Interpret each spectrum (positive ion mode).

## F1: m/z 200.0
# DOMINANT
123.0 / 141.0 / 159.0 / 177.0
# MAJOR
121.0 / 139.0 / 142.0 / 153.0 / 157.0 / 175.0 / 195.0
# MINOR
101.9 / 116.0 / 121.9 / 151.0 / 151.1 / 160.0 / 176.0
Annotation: Reads as inorganic or metal-containing ion. Estimated probability 0.65. RT 245 s.

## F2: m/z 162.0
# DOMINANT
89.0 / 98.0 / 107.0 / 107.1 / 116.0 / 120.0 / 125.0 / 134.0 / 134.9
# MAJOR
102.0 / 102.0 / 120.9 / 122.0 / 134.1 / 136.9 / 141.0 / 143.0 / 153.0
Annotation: Reads as inorganic or metal-containing ion. Estimated probability 0.80. RT 260 s.

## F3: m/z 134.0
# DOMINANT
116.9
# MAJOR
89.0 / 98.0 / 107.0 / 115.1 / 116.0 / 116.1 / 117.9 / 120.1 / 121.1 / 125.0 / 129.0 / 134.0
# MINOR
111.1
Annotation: Reads as inorganic or metal-containing ion. A better scan would help confirm this. Estimated probability 0.75. RT 255 s.

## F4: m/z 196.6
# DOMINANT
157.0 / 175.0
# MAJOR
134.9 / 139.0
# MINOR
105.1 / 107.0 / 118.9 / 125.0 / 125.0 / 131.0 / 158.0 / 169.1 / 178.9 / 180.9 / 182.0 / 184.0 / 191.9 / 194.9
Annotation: Reads as inorganic or metal-containing ion. Estimated probability 0.65. RT 298 s.

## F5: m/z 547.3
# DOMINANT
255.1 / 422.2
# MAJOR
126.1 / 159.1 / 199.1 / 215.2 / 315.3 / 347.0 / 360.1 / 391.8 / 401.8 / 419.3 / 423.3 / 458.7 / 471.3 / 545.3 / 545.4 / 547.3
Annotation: Ion C32H43N4O4+, likely [M+H]+ of C32H42N4O4; structure open. A better scan would help confirm this. Estimated probability 0.72. RT 301 s.

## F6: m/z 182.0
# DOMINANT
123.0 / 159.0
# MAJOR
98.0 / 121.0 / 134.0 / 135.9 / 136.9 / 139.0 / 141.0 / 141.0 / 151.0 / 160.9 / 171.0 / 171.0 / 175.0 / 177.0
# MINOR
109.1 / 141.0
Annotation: Reads as inorganic or metal-containing ion. Estimated probability 0.65. RT 335 s.

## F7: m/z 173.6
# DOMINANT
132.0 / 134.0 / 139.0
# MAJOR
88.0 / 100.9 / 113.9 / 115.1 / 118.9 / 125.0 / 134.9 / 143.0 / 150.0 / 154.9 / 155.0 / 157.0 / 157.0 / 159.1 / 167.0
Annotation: Reads as inorganic or metal-containing ion. Estimated probability 0.65. RT 287 s.

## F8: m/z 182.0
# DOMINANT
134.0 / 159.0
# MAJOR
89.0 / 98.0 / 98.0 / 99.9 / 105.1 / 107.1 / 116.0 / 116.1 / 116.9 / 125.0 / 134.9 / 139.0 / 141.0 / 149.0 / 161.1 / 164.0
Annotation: Reads as inorganic or metal-containing ion. Estimated probability 0.65. RT 264 s.

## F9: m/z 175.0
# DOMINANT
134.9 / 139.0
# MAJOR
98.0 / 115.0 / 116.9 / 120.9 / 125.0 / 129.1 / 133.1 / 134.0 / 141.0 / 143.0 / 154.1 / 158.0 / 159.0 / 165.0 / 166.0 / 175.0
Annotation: Reads as inorganic or metal-containing ion. Estimated probability 0.65. RT 265 s.

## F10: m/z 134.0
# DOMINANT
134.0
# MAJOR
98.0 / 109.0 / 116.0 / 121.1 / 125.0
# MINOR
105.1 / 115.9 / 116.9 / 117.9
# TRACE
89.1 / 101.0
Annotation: Reads as inorganic or metal-containing ion. A better scan would help confirm this. Estimated probability 0.68. RT 323 s.

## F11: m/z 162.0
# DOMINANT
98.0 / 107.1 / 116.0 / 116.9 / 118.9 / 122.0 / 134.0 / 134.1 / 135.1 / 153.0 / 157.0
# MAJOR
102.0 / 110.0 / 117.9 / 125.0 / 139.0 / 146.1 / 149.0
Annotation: Reads as inorganic or metal-containing ion. Estimated probability 0.65. RT 328 s.

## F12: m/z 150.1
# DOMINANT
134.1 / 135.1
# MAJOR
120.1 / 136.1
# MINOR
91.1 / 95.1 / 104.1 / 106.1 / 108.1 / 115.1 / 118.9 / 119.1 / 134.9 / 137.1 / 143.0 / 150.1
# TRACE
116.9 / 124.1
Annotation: Best ion formula, uncertain: C10H16N+. Estimated probability 0.64. RT 306 s.

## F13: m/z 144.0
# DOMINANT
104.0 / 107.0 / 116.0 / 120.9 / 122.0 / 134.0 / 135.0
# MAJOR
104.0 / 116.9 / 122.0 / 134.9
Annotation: Reads as inorganic or metal-containing ion. Estimated probability 0.65. RT 327 s.

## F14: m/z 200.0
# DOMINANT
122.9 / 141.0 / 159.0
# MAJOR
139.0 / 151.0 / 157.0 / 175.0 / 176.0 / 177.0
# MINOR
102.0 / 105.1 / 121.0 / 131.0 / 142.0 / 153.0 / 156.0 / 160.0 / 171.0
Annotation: Reads as inorganic or metal-containing ion. Estimated probability 0.80. RT 277 s.

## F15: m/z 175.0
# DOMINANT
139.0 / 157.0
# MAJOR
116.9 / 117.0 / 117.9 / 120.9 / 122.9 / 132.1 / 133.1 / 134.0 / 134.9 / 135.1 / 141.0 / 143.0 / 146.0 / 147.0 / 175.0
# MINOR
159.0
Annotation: Reads as inorganic or metal-containing ion. Estimated probability 0.65. RT 344 s.

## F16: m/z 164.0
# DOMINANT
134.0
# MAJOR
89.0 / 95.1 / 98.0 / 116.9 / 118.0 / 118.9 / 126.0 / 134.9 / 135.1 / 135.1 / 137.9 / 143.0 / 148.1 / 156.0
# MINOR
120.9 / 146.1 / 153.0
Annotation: Reads as inorganic or metal-containing ion. Estimated probability 0.65. RT 308 s.

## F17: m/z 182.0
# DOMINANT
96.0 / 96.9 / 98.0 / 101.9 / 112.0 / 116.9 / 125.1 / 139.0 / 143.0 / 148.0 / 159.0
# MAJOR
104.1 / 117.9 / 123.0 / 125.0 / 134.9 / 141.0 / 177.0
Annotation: Reads as inorganic or metal-containing ion. Estimated probability 0.65. RT 297 s.

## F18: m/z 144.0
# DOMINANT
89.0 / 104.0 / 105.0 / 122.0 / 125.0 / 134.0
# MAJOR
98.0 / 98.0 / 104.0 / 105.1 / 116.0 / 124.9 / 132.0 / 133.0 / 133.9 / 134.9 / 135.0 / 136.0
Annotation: Reads as inorganic or metal-containing ion. Estimated probability 0.65. RT 294 s.

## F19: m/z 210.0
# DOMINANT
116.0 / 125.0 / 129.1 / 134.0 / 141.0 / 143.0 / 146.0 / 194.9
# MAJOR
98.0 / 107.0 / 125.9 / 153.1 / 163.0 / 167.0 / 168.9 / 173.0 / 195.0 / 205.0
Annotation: Reads as inorganic or metal-containing ion. Estimated probability 0.65. RT 266 s.

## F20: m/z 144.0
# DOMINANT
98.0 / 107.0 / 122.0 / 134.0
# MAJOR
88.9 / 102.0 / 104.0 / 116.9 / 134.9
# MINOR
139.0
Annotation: Reads as inorganic or metal-containing ion. Estimated probability 0.80. RT 259 s.

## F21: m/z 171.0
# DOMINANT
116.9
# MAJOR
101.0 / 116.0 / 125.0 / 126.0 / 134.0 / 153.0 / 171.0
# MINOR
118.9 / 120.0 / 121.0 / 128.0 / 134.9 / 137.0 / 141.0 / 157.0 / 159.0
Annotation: Reads as inorganic or metal-containing ion. Estimated probability 0.65. RT 300 s.

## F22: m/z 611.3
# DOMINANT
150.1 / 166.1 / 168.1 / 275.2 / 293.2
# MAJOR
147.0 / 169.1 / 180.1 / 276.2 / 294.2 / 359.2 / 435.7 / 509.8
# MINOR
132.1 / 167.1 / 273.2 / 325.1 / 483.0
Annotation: Ion C33H47N4O7+, likely [M+H]+ of C33H46N4O7; structure open. A better scan would help confirm this. Estimated probability 0.73. RT 282 s.

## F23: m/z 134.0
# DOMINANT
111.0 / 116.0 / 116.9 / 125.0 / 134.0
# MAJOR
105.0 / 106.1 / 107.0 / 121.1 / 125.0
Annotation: Reads as inorganic or metal-containing ion. Estimated probability 0.80. RT 290 s.

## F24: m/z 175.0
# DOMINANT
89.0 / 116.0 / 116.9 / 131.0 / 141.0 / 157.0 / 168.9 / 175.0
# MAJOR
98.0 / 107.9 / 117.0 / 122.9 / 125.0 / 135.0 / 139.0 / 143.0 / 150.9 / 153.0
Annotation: Reads as inorganic or metal-containing ion. Estimated probability 0.65. RT 305 s.

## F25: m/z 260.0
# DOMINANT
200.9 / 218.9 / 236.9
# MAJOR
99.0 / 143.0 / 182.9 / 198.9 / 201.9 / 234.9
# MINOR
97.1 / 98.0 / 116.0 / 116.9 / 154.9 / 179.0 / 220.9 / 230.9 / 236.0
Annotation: Reads as inorganic or metal-containing ion. Estimated probability 0.65. RT 310 s.
